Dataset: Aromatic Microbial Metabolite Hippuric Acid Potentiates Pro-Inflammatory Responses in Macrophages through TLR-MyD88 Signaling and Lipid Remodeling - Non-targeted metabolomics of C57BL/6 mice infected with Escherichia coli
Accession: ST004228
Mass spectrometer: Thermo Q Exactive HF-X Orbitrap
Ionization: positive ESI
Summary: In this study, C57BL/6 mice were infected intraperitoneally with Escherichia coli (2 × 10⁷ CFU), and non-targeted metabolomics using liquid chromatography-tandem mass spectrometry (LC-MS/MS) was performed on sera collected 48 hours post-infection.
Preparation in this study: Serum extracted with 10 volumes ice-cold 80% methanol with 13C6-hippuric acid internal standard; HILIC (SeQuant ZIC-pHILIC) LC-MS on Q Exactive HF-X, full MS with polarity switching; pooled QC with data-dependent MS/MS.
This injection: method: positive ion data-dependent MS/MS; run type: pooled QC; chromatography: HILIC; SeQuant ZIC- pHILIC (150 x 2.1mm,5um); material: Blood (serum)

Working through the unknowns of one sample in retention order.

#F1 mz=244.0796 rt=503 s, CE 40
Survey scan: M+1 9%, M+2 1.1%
203.0530	100	C6H12NaO6+
Call: Best ion formula, uncertain: C8H15NNaO6+. This ion alone may not settle the call.

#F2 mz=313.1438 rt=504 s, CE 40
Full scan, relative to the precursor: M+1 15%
91.0544	100	C7H7+
105.0450	4
149.0237	41	C8H5O3+
192.0326	5
193.1342	9
Call: Likely Benzyl butyl phthalate, CCCCOC(=O)c1ccccc1C(=O)OCc1ccccc1 or a close isomer (C19H20O4, [M+H]+). Class: Benzene and substituted derivatives.
Ranked candidates for C19H20O4 [M+H]+: Benzyl butyl phthalate, CCCCOC(=O)c1ccccc1C(=O)OCc1ccccc1, p=0.85; not listed, p=0.15

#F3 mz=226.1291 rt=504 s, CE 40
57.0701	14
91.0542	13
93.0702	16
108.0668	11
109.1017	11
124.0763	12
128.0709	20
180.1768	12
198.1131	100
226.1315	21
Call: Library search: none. No confident formula. Low-mass fragments fit 57.0701 C4H9+.

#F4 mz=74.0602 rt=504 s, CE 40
56.0498	14	C3H6N+
57.0339	5	C3H5O+
61.0374	1
74.0602	100	C3H8NO+ precursor
Call: The ion is C3H8NO+. The spectrum may be mixed.
Ranked candidates for C3H7NO [M+H]+: 2-aminoprop-2-en-1-ol, C=C(N)CO, p=0.26; Propanamide, CCC(N)=O, p=0.12; N-Methylacetamide, CNC(C)=O, p=0.11; not listed, p=0.51

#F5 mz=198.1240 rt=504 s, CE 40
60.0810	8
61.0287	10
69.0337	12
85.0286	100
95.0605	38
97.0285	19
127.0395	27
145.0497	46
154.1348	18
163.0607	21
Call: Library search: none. No confident formula. Low-mass fragments fit 127.0395 C6H7O3+, 97.0285 C5H5O2+, 95.0605 C5H7N2+, 85.0286 C4H5O2+, 69.0337 C4H5O+, 61.0287 C2H5O2+, 60.0810 C3H10N+. The spectrum may be mixed.

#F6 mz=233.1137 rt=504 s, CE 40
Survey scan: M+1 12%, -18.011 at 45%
58.0654	86	C3H8N+
84.0446	100	C4H6NO+
84.0811	16	C5H10N+
104.0708	98	C4H10NO2+
112.0739	15
130.0502	32	C5H8NO3+
144.9934	47
170.0814	45	C8H12NO3+
216.0880	24	C9H14NO5+
233.1136	47	C9H17N2O5+ precursor
Call: [M+H]+ of C9H16N2O5, probably gamma-Glutamyl-2-aminobutyric acid, CCC(NC(=O)CCC(N)C(=O)O)C(=O)O. Class: Carboxylic acids and derivatives.
Ranked candidates for C9H16N2O5 [M+H]+: gamma-Glutamyl-2-aminobutyric acid, CCC(NC(=O)CCC(N)C(=O)O)C(=O)O, p=0.80; not listed, p=0.20

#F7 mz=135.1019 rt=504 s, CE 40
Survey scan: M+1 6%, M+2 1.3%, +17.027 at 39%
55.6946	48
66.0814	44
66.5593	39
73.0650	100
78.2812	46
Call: The ion is C6H15O3+. This scan alone may not settle the call. Some main peaks are unassigned, so the spectrum may be mixed.

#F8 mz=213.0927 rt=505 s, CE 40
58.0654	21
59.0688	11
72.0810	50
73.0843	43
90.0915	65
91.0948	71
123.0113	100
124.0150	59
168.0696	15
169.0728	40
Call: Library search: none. No confident formula. The spectrum may be mixed.

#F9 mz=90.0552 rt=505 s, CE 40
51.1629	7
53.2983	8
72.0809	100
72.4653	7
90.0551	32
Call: The ion is C3H8NO2+. This scan alone may not settle the call. Some main peaks are unassigned, so the spectrum may be mixed.

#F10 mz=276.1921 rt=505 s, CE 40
58.0655	5	C3H8N+
72.0809	7	C4H10N+
84.0810	4	C5H10N+
102.0915	100	C5H12NO+
120.9953	6
205.0170	8
223.0273	5
234.1855	20
276.1929	49	C12H26N3O4+ precursor
Call: Best ion formula, uncertain: C12H26N3O4+. Class: Carboxylic acids and derivatives. The spectrum may be mixed.

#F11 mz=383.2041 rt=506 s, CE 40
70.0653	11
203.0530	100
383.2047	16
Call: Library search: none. No confident formula. Low-mass fragments fit 70.0653 C4H8N+. The spectrum may be mixed.

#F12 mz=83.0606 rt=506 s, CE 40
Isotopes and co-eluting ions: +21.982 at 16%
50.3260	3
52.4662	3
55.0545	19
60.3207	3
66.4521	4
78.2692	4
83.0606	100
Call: The ion is C4H7N2+. This scan alone may not settle the call.

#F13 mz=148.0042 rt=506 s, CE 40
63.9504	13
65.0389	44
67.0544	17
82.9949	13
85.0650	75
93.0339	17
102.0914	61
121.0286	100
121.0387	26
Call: The ion is C2H7NNaO3S+. This ion alone may not settle the call. Some main peaks are unassigned, so the spectrum may be mixed. The spectrum may be mixed.

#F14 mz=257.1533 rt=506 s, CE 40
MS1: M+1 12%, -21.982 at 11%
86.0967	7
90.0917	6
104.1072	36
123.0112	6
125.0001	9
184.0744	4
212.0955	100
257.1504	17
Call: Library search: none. No confident formula. Losses from the precursor: C2H7N to 212.0955. Low-mass fragments fit 104.1072 C5H14NO+, 90.0917 C4H12NO+, 86.0967 C5H12N+.

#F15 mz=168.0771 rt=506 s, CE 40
89.0599	35
95.0606	100	C5H7N2+
98.0605	4	C5H8NO+
123.0112	10
124.0872	6	C6H10N3+
127.1317	6
139.1221	7
140.1273	17
151.0968	20
168.0770	38	C7H10N3O2+ precursor
Call: [M+H]+ of C7H9N3O2, probably Spinacine, O=C(O)C1Cc2[nH]cnc2CN1. The spectrum may be mixed.
Ranked candidates for C7H9N3O2 [M+H]+: Spinacine, O=C(O)C1Cc2[nH]cnc2CN1, p=0.83; not listed, p=0.17

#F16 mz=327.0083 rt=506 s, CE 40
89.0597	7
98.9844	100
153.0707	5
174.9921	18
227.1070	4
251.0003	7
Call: Best ion formula, uncertain: C9H19Cl3O4P+. Class: Organic phosphoric acids and derivatives.
Ranked candidates for C9H18Cl3O4P [M+H]+: Tris(1-chloro-2-propyl)phosphate, CC(CCl)OP(=O)(OC(C)CCl)OC(C)CCl, p=0.30; Tris(2-chloropropyl) phosphate, CC(Cl)COP(=O)(OCC(C)Cl)OCC(C)Cl, p=0.04; not listed, p=0.66

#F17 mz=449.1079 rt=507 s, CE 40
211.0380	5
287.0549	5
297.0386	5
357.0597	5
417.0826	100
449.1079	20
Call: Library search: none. Tentative formulas, best first: C15H22N4O10P+ (score 0.27, explains 100%). Losses from the precursor: CH4O to 417.0826.

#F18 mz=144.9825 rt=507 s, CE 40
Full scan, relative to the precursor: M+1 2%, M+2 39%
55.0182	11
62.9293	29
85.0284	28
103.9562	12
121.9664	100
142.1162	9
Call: Likely inorganic or metal-containing ion.

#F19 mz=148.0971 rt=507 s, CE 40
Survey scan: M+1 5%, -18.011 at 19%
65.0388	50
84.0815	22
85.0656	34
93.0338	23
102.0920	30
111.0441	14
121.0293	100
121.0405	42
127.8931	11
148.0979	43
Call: The ion is C6H14NO3+. Some main peaks are unassigned, so the spectrum may be mixed.

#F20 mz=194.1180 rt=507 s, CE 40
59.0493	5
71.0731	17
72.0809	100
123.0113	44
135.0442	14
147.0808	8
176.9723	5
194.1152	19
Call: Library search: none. No confident formula. Low-mass fragments fit 72.0809 C4H10N+. The spectrum may be mixed.

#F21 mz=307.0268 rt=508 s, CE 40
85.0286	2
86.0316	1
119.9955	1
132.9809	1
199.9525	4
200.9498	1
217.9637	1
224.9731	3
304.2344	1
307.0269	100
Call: Likely inorganic or metal-containing ion.

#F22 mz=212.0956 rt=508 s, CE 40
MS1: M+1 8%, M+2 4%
58.0654	26	C3H8N+
59.0495	15	C3H7O+
72.0809	65	C4H10N+
88.0756	10	C4H10NO+
90.0915	95	C4H12NO+
111.0549	6
123.0109	6	C3H7O3S+
124.0142	6
125.0070	100
170.0641	36
Call: Ion C7H18NO4S+, likely [M+H]+ of C7H17NO4S; structure open. Class: Organic sulfonic acids and derivatives.
Ranked candidates for C7H17NO4S [M+H]+: C[N+](C)(CCO)CCCS(=O)(=O)[O-], p=0.34; CCN(CCO)CCCS(=O)(=O)O (in silico), p=0.04; not listed, p=0.62

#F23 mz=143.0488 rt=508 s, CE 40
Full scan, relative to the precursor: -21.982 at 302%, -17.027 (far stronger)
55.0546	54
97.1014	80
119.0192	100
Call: The ion is C2H11N2O3S+. This ion alone may not settle the call.

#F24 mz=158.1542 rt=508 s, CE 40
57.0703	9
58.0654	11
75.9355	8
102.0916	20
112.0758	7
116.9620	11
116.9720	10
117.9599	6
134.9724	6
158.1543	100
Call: Best ion formula, uncertain: C9H20NO+.

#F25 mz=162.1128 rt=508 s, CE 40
60.0811	19	C3H10N+
69.0337	22	C4H5O+
84.0446	19	C4H6NO+
85.0286	32	C4H5O2+
97.0287	74
98.0602	21	C5H8NO+
103.0392	33	C4H7O3+
115.0393	23
144.0659	49
162.1129	100	C7H16NO3+ precursor
Call: The ion is C7H16NO3+. The spectrum may be mixed.

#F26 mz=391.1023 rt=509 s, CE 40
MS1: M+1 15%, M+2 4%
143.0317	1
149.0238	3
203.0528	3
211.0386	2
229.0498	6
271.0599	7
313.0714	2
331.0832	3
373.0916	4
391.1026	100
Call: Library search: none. Tentative formulas, best first: C18H16N4NaO5+ (score 0.16, explains 87%). Losses from the precursor: H2O to 373.0916, C6H10O5 to 229.0498, C6H12O6 to 211.0386.

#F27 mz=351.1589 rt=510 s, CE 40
60.0811	10	C3H10N+
69.0338	6	C4H5O+
85.0286	100	C4H5O2+
144.1026	6	C7H14NO2+
171.0656	19	C8H11O4+
351.1584	79	C14H27N2O6S+ precursor
Call: Best ion formula, uncertain: C14H27N2O6S+.
Ranked candidates for C14H26N2O6S [M+H]+: CC(CC(=O)OC(CC(=O)[O-])C[N+](C)(C)C)SCC(N)C(=O)O (in silico), p=0.12; not listed, p=0.88

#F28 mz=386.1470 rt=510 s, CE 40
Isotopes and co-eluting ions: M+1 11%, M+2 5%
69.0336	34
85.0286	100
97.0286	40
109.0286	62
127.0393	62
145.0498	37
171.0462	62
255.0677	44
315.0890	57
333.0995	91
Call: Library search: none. No confident formula. Low-mass fragments fit 145.0498 C6H9O4+, 127.0393 C6H7O3+, 109.0286 C6H5O2+, 97.0286 C5H5O2+, 85.0286 C4H5O2+, 69.0336 C4H5O+.

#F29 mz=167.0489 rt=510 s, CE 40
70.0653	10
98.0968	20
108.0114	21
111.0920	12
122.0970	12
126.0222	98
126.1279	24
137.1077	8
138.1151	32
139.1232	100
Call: Best ion formula, uncertain: C4H11N2O3S+. This ion alone may not settle the call. The spectrum may be mixed.

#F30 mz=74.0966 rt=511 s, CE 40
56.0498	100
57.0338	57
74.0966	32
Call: The ion is C4H12N+. The spectrum may be mixed.

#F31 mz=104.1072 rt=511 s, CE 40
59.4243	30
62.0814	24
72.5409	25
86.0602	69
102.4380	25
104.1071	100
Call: Best ion formula, uncertain: C5H14NO+. This scan alone may not settle the call. Some main peaks are unassigned, so the spectrum may be mixed. The spectrum may be mixed.

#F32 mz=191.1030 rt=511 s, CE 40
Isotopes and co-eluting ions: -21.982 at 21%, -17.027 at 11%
62.0603	100	C2H8NO+
84.0446	99	C4H6NO+
116.0709	14	C5H10NO2+
117.0745	28
128.0708	56	C6H10NO2+
130.0501	29	C5H8NO3+
150.0269	13
173.0925	16	C7H13N2O3+
174.0763	64	C7H12NO4+
191.1031	24	C7H15N2O4+ precursor
Call: Tentatively n5-(2-hydroxyethyl)-l-glutamine, NC(CCC(=O)NCCO)C(=O)O (C7H14N2O4, [M+H]+). Class: Carboxylic acids and derivatives.
Ranked candidates for C7H14N2O4 [M+H]+: n5-(2-hydroxyethyl)-l-glutamine, NC(CCC(=O)NCCO)C(=O)O, p=0.62; 2-amino-5-(2-aminoethoxy)-5-oxopentanoic acid, NCCOC(=O)CCC(N)C(=O)O, p=0.12; not listed, p=0.26

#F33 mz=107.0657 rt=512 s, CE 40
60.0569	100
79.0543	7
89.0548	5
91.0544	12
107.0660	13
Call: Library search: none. No confident formula.

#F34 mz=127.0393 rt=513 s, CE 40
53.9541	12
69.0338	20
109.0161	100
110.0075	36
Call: Best ion formula, uncertain: C6H7O3+. This scan alone may not settle the call. The spectrum may be mixed.
